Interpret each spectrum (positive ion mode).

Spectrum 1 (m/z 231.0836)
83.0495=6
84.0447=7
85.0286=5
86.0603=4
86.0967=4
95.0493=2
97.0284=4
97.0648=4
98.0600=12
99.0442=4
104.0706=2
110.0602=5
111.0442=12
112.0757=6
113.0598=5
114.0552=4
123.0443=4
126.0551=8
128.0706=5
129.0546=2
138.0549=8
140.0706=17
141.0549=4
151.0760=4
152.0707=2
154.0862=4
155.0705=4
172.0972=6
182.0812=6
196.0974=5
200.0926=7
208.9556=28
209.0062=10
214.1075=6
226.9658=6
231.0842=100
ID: Likely inorganic or metal-containing ion. This scan alone may not settle the call. tR 64 s.

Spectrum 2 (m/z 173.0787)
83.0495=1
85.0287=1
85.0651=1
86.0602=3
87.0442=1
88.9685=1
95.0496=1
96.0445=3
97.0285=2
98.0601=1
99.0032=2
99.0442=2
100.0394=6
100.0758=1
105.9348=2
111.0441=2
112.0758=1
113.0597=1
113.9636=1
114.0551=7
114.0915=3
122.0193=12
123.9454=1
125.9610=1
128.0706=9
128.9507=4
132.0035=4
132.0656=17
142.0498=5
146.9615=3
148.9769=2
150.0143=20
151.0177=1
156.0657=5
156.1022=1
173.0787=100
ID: Low-mass fragments fit 142.0498 C6H8NO3+, 132.0656 C5H10NO3+, 114.0551 C5H8NO2+, 100.0394 C4H6NO2+. tR 64 s.

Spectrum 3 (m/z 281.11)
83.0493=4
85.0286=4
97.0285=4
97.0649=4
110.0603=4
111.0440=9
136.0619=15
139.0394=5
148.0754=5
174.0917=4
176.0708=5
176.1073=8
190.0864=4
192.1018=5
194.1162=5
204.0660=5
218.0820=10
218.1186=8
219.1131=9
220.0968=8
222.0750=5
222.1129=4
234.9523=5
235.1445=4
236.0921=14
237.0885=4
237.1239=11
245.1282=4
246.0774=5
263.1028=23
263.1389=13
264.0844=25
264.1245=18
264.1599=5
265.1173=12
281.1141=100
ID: Low-mass fragments fit 139.0394 C7H7O3+, 85.0286 C4H5O2+. tR 65 s.

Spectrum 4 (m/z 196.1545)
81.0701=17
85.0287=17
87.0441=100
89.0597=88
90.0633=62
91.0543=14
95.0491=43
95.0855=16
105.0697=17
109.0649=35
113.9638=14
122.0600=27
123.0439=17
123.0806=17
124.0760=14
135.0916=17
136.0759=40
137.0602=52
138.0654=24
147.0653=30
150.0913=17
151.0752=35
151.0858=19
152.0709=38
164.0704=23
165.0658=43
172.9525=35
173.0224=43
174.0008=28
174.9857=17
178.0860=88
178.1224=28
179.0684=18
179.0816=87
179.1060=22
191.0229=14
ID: Low-mass fragments fit 135.0916 C8H11N2+. tR 65 s.

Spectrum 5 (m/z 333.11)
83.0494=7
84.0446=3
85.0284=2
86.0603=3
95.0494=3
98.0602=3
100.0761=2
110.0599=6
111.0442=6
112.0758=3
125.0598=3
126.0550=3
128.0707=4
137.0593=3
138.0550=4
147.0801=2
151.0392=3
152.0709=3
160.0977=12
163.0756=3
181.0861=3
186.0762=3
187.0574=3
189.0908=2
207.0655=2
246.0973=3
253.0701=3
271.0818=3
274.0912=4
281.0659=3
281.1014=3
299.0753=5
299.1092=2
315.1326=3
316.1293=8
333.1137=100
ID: Low-mass fragments fit 100.0761 C5H10NO+, 86.0603 C4H8NO+, 85.0284 C4H5O2+, 84.0446 C4H6NO+. tR 65 s.

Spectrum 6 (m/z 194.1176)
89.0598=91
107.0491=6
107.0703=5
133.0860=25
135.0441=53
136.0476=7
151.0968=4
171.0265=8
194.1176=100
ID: Low-mass fragments fit 89.0598 C4H9O2+. tR 66 s.

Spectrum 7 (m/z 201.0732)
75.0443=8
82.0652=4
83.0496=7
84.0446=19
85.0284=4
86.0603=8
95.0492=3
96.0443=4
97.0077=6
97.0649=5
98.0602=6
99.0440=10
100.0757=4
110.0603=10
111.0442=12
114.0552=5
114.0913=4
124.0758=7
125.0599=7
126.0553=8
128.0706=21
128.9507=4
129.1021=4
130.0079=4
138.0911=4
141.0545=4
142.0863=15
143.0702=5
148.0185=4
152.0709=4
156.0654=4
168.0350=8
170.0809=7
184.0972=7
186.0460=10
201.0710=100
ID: Low-mass fragments fit 126.0553 C6H8NO2+, 84.0446 C4H6NO+, 82.0652 C5H8N+, 75.0443 C3H7O2+. tR 67 s.

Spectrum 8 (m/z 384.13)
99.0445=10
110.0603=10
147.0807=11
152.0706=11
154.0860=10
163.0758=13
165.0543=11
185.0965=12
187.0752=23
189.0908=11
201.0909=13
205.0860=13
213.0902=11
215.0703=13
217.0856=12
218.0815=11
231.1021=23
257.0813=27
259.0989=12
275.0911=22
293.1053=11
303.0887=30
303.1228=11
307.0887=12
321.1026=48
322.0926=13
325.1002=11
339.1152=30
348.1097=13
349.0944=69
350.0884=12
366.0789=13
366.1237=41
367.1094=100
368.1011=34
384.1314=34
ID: Low-mass fragments fit 110.0603 C6H8NO+, 99.0445 C5H7O2+. tR 67 s.

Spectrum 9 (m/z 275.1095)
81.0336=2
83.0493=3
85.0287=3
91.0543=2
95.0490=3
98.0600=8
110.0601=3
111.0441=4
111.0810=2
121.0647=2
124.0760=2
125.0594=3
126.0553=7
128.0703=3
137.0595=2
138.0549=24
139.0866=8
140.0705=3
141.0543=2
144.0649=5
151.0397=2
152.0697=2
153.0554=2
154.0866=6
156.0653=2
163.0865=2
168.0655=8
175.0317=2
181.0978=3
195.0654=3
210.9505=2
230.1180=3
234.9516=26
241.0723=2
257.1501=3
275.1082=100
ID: Low-mass fragments fit 144.0649 C6H10NO3+, 111.0810 C7H11O+, 91.0543 C7H7+, 85.0287 C4H5O2+. tR 67 s.

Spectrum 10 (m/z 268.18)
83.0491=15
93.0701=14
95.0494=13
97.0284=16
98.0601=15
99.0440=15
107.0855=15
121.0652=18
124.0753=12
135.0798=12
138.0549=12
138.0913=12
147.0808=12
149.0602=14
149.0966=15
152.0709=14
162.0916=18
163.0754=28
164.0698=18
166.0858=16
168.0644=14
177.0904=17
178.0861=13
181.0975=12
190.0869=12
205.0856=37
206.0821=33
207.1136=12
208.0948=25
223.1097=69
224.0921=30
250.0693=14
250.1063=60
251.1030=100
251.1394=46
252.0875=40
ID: Low-mass fragments fit 107.0855 C8H11+, 93.0701 C7H9+. tR 68 s.

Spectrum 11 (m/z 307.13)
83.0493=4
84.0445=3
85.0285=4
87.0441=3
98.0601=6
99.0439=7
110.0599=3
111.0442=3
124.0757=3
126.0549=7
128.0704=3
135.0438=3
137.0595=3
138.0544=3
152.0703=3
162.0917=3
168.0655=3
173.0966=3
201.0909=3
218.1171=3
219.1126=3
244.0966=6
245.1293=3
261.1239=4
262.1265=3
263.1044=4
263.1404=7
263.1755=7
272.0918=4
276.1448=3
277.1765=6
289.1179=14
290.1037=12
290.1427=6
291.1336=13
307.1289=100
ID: Low-mass fragments fit 87.0441 C4H7O2+, 85.0285 C4H5O2+, 84.0445 C4H6NO+. tR 70 s.

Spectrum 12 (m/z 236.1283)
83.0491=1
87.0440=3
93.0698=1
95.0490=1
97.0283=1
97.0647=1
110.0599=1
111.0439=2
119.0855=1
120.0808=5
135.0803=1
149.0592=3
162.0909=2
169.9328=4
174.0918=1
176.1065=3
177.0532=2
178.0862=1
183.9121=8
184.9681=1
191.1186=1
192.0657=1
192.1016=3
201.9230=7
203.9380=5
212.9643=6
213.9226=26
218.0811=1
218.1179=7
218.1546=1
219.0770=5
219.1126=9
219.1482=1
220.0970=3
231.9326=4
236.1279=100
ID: Low-mass fragments fit 120.0808 C8H10N+, 87.0440 C4H7O2+. tR 71 s.

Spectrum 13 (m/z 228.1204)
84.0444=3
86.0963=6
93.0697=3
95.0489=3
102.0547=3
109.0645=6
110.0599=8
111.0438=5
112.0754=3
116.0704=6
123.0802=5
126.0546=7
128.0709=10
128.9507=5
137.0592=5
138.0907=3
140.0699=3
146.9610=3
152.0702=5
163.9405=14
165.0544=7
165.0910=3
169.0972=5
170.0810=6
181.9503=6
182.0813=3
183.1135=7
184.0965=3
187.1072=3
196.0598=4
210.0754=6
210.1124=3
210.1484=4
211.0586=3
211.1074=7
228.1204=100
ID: Low-mass fragments fit 116.0704 C5H10NO2+, 102.0547 C4H8NO2+, 86.0963 C5H12N+. tR 71 s.

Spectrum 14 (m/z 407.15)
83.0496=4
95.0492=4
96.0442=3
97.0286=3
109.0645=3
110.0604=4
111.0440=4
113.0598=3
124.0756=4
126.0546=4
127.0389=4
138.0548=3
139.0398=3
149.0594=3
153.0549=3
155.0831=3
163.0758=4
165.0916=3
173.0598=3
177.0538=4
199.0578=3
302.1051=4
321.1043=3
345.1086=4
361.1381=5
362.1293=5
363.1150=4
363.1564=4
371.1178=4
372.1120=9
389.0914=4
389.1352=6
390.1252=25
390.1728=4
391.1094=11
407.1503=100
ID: Low-mass fragments fit 153.0549 C8H9O3+, 139.0398 C7H7O3+, 110.0604 C6H8NO+, 83.0496 C5H7O+. tR 71 s.

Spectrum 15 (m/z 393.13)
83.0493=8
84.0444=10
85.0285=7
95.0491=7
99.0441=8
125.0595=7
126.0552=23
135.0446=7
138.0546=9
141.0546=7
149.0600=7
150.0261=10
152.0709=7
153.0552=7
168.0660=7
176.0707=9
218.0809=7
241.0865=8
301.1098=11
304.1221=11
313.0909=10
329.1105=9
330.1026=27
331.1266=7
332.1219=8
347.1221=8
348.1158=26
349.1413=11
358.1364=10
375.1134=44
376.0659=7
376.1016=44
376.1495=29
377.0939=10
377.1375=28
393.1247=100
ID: Low-mass fragments fit 168.0660 C8H10NO3+, 153.0552 C8H9O3+, 85.0285 C4H5O2+, 84.0444 C4H6NO+. tR 71 s.

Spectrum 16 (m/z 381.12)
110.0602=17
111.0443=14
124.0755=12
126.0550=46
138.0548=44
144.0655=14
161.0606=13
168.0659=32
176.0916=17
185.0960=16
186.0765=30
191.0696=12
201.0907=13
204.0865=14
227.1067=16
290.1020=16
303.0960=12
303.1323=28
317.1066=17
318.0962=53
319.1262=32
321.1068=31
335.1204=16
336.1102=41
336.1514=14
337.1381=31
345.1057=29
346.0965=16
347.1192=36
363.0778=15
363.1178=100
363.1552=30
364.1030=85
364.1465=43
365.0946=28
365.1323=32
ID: Low-mass fragments fit 168.0659 C8H10NO3+, 144.0655 C6H10NO3+. tR 74 s.

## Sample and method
Source given for the study: environmental samples
MS platform: Q Exactive
Preparation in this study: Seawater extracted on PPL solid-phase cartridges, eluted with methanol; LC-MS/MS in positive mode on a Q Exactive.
Extract: PPL solid-phase extraction
Method: positive mode
Material: seawater dissolved organic matter
Dataset: Marine DOM Hawaii K-Bay Survey
